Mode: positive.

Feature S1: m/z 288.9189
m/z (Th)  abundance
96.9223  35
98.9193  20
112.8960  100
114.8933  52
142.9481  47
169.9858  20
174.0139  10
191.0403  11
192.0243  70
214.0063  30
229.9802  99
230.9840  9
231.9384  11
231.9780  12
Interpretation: Reads as inorganic or metal-containing ion. A better scan would help confirm this. (p = 0.70). tR 14 s.

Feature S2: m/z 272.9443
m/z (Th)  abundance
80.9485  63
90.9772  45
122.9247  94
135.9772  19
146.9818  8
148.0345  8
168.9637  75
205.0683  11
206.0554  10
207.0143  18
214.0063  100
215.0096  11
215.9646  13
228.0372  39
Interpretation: Reads as inorganic or metal-containing ion. (p = 0.80). tR 14 s.

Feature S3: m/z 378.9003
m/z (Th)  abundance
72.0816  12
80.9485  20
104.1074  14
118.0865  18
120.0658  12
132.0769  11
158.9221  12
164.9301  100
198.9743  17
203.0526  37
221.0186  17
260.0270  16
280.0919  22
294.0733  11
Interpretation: Low-mass fragments fit 120.0658 C4H10NO3+, 118.0865 C5H12NO2+, 104.1074 C5H14NO+. No formula scored well. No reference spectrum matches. tR 15 s.

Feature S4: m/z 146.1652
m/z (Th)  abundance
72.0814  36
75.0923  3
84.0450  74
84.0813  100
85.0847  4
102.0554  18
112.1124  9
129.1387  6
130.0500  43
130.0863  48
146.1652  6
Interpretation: Ion formula C7H20N3+; adduct and structure open. Some main peaks are unassigned, so the spectrum may be mixed. tR 13 s.

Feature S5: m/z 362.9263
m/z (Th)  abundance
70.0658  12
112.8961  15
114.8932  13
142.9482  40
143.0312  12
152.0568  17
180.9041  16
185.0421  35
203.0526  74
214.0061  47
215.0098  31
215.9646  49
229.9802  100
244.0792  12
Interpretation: Reads as inorganic or metal-containing ion. A better scan would help confirm this. (p = 0.78). tR 15 s.

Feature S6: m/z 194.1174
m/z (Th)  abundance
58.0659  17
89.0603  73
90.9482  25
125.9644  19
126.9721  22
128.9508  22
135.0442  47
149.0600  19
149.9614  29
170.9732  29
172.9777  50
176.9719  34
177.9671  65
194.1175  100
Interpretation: Ion formula C11H16NO2+; adduct and structure open. A better scan would help confirm this. Some main peaks are unassigned, so the spectrum may be mixed. tR 9 s.

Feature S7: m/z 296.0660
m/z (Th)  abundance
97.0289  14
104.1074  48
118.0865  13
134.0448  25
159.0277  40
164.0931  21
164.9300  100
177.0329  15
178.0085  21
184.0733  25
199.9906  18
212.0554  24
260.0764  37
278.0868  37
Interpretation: Ion formula C8H20KNO6P+; adduct and structure open. A better scan would help confirm this. tR 15 s.

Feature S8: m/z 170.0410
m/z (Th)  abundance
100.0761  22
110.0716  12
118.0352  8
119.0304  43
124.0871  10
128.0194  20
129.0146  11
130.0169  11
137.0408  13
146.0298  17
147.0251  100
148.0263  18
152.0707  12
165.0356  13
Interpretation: No formula scored well. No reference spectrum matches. tR 13 s.

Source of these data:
Source given for the study: Homo sapiens
Acquired on: Q Exactive
Study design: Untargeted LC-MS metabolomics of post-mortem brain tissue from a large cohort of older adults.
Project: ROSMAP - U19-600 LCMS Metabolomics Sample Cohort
Tags: brain
MassIVE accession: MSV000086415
